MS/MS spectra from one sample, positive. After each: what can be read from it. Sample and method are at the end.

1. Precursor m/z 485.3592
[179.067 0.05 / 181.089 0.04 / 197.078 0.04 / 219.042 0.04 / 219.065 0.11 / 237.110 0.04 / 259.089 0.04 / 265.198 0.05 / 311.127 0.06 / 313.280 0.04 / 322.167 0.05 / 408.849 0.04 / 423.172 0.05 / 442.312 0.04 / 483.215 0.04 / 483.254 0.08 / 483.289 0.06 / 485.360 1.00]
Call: Tentative composition C29H50NaO4+. Another ion of the same compound would help confirm this. RT = 12.2 min

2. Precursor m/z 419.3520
[111.042 0.02 / 125.060 0.07 <C7H9O2+> / 141.056 0.04 / 153.055 1.00 <C8H9O3+> / 154.056 0.07 / 155.059 0.04 / 419.351 0.83 <precursor>]
Call: The ion is C27H47O3+. This scan alone may not settle the call. RT = 12.2 min

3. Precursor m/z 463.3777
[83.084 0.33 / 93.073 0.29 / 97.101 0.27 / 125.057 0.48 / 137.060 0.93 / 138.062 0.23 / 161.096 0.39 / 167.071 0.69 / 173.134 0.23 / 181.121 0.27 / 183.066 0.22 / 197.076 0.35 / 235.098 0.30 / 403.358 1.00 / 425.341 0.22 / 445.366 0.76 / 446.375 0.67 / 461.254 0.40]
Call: The ion is C29H51O4+. RT = 12.2 min

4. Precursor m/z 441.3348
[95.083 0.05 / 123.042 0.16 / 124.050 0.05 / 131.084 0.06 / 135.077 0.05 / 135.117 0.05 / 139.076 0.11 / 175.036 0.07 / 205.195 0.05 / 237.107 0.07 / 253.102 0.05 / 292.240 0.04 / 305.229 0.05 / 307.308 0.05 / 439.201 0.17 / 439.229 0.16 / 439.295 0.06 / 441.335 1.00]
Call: Tentative composition C27H46NaO3+. Another ion of the same compound would help confirm this. RT = 12.2 min

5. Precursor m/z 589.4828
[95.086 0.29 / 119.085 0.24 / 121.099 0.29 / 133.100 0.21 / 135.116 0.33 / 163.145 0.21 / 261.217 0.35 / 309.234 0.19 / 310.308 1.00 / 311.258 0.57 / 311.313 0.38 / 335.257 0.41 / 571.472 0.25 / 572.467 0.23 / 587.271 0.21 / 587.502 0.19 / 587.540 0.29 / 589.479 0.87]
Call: The ion is C37H65O5+. Some main peaks are unassigned, so the spectrum may be mixed. RT = 12.3 min

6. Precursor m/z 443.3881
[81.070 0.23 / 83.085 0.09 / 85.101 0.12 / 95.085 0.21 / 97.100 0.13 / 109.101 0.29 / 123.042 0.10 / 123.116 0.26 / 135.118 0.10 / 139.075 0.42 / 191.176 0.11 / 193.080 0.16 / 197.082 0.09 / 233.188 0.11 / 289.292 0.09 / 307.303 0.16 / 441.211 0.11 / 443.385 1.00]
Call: The ion is C30H51O2+. RT = 12.3 min

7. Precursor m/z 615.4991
[81.070 0.07 <C6H9+> / 95.086 0.08 <C7H11+> / 109.100 0.09 / 123.116 0.06 <C9H15+> / 133.101 0.06 <C10H13+> / 135.118 0.05 <C10H15+> / 145.101 0.06 <C11H13+> / 147.117 0.07 <C11H15+> / 149.132 0.05 <C11H17+> / 159.119 0.07 / 161.134 0.05 / 261.221 0.07 <C18H29O+> / 333.243 0.07 <C21H33O3+> / 335.258 0.15 <C21H35O3+> / 337.277 0.19 / 597.488 0.13 <C39H65O4+ loss of H2O> / 598.491 0.04 / 615.499 1.00 <precursor>]
Call: The ion is C39H67O5+. Likely class: Glycerolipids. RT = 12.3 min

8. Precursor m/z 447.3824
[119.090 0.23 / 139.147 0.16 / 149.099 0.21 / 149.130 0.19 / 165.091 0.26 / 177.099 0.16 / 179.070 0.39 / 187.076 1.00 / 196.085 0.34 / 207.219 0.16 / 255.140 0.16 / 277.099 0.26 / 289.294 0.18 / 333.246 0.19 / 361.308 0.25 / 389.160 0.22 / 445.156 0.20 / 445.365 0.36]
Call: Tentative composition C29H51O3+. Some main peaks are unassigned, so the spectrum may be mixed. RT = 12.4 min

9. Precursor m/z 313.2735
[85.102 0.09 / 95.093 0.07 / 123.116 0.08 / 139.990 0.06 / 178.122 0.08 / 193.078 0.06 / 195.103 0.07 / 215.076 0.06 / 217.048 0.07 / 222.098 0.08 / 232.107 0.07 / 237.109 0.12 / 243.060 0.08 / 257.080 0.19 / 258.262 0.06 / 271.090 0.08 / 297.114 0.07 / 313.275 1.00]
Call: Tentative composition C19H37O3+. This scan alone may not settle the call. RT = 12.4 min

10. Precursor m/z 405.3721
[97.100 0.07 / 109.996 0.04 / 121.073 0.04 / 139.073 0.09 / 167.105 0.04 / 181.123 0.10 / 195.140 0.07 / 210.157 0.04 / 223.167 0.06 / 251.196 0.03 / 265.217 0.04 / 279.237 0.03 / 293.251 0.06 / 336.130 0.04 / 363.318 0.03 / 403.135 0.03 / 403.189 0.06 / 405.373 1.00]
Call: Tentative composition C27H49O2+. This scan alone may not settle the call. RT = 12.4 min

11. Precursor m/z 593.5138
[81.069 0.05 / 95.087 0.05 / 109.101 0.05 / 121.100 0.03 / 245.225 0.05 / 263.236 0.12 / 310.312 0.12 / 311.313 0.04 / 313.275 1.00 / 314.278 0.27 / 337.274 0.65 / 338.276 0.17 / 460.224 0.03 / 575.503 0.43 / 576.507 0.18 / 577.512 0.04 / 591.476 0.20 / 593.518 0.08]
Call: The ion is C37H69O5+. RT = 12.4 min

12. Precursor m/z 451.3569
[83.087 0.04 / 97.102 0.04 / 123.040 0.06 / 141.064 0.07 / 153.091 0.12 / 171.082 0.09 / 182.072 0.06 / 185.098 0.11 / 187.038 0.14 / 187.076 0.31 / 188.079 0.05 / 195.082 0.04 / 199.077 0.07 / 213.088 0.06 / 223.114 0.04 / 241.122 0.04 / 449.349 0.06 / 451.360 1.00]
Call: Low-mass fragments fit 97.102 C7H13+. RT = 12.4 min

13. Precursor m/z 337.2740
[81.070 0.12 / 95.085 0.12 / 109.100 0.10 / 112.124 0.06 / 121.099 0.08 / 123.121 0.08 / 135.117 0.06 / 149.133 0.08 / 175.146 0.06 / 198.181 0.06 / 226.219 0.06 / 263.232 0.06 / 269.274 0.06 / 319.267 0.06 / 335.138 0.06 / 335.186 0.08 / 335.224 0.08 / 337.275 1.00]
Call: The ion is C21H37O3+. RT = 12.5 min

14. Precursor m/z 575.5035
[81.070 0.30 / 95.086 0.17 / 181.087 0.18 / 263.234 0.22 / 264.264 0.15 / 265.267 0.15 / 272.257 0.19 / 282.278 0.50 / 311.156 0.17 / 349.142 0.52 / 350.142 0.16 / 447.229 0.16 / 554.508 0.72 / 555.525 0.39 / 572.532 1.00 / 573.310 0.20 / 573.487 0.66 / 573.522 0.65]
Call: Low-mass fragments fit 95.086 C7H11+, 81.070 C6H9+. RT = 12.5 min

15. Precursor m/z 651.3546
[407.235 0.09 <C28H29N3+•> / 420.224 0.11 / 421.235 0.08 <C25H31N3O3+•> / 422.250 0.06 / 475.212 0.10 <C30H27N4O2+> / 476.224 0.12 / 503.240 0.49 <C29H33N3O5+•> / 504.250 0.16 <C29H34N3O5+> / 549.287 0.59 / 550.287 0.25 / 576.267 0.09 / 577.283 0.13 <C37H39NO5+•> / 578.287 0.09 <C35H38N4O4+•> / 593.278 0.24 <C35H37N4O5+ loss of C4H10> / 594.294 0.08 <C36H40N3O5+ loss of C3H7N> / 605.317 0.19 / 606.315 0.13 / 651.357 1.00 <precursor>]
Call: Tentative composition C39H47N4O5+. RT = 12.5 min

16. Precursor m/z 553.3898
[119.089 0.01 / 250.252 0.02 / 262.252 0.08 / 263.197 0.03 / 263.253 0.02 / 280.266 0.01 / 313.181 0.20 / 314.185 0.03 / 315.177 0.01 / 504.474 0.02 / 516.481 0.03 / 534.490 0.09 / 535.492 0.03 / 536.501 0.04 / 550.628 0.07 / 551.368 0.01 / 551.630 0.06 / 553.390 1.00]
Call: Tentative composition C30H58NaO5S+. This scan alone may not settle the call. RT = 12.5 min

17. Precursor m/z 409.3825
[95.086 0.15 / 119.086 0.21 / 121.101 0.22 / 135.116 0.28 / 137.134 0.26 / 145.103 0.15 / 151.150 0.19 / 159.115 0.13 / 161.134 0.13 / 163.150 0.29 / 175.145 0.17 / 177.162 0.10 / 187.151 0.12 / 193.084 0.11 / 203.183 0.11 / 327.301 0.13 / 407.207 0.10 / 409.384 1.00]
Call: Tentative composition C30H49+. RT = 12.5 min

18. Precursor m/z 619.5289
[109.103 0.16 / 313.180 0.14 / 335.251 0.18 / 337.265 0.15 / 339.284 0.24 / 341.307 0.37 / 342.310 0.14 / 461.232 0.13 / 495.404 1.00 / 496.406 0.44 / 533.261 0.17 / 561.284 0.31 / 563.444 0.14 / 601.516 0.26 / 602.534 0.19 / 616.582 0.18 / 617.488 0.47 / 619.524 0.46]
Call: Tentative composition C39H71O5+. RT = 12.6 min

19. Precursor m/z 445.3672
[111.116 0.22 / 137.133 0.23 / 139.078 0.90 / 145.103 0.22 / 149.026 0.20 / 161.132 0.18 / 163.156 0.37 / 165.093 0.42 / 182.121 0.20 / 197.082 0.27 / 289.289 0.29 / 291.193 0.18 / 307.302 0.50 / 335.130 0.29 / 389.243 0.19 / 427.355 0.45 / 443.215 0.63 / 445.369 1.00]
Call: Tentative composition C29H49O3+. Some main peaks are unassigned, so the spectrum may be mixed. RT = 12.6 min

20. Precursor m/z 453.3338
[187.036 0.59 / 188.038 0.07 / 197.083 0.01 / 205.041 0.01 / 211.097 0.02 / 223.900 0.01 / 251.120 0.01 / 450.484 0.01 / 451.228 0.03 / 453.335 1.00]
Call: Candidate ion formulas, none certain: C23H50O6P+ (49% of fragment height). RT = 12.6 min

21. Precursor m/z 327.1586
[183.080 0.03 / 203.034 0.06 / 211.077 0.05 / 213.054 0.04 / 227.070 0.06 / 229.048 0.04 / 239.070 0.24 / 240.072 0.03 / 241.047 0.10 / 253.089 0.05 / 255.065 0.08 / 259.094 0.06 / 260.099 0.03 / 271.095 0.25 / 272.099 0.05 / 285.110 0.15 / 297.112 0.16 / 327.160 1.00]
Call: The ion is C20H23O4+. This scan alone may not settle the call. RT = 12.6 min

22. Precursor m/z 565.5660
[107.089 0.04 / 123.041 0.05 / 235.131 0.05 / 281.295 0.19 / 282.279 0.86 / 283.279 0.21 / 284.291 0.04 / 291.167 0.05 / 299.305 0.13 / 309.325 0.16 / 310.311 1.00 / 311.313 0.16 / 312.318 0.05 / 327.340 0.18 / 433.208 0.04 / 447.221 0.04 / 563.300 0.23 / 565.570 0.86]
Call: Candidate ion formulas, none certain: C36H73N2O2+ (47% of fragment height). RT = 12.7 min

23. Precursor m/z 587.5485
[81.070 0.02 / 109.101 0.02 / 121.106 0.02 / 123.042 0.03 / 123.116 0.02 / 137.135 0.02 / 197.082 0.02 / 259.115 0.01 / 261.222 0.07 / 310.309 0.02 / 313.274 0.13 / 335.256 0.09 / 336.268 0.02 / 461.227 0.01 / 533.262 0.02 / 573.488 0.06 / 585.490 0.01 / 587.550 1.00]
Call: Tentative composition C36H72N2NaO2+. Another ion of the same compound would help confirm this. RT = 12.8 min

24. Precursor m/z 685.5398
[81.071 0.07 <C6H9+> / 95.084 0.04 / 107.083 0.04 / 109.101 0.06 <C8H13+> / 135.083 0.04 / 149.133 0.04 <C11H17+> / 179.142 0.06 <C12H19O+> / 181.082 0.04 / 233.193 0.04 / 303.272 0.08 / 331.263 0.52 <C22H35O2+> / 332.264 0.16 / 333.281 0.06 / 334.277 0.04 / 337.274 0.11 <C21H37O3+> / 683.358 0.06 / 683.524 0.10 / 685.539 1.00 <precursor>]
Call: Tentative composition C43H73O6+. This scan alone may not settle the call. RT = 12.8 min

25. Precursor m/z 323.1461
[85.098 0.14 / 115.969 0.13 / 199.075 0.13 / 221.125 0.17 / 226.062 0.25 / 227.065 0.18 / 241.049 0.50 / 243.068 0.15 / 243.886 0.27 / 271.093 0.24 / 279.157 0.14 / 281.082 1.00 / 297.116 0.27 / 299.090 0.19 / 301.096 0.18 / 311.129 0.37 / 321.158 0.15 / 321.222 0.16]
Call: Precursor loses CO2 to 279.157. RT = 12.9 min

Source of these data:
Source: Citrus sinensis
Mass spectrometer: maXis 4G
Preparation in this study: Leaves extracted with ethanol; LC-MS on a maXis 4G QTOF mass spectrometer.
Material: leaf
Extract: ethanol
Method: maXis 4G LC-MS
Study: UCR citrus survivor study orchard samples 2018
